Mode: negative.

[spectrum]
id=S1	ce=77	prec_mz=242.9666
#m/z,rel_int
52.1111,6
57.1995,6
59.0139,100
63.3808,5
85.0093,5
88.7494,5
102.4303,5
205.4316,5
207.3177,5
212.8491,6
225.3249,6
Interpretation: Ion C9H8BrO3-, likely [M-H]- of C9H9BrO3; structure open. This scan alone may not settle the call. Confidence 0.82. tR 361 s.
Ranked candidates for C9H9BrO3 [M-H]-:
(3-bromo-4-hydroxyphenyl)methyl acetate, CC(=O)OCc1ccc(O)c(Br)c1, p=0.15
(3-bromo-2-hydroxyphenyl)methyl acetate, CC(=O)OCc1cccc(Br)c1O, p=0.03
something else, p=0.82
Assigned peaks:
59.0139 C2H3O2-

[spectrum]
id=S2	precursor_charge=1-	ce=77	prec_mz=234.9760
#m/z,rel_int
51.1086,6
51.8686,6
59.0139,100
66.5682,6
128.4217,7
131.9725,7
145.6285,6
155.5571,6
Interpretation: Reads as inorganic or metal-containing ion. This scan alone may not settle the call. Confidence 0.78. tR 362 s.

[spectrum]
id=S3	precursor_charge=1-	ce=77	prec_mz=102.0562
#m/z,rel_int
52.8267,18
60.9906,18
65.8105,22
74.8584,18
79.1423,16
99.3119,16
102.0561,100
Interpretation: Composition C4H8NO2-; not identified further. This scan alone may not settle the call. Much of the strong signal is not assigned to this ion. tR 362 s.

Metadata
Species: Escherichia coli
Acquired on: Thermo Orbitrap Exploris 240
Preparation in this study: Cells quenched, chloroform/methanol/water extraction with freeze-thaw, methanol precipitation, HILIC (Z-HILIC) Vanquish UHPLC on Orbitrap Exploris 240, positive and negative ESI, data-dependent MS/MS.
Treatment: untreated growth control
Time: 4 h
Material: bacterial cell pellet
Strain: clinical isolate
Title: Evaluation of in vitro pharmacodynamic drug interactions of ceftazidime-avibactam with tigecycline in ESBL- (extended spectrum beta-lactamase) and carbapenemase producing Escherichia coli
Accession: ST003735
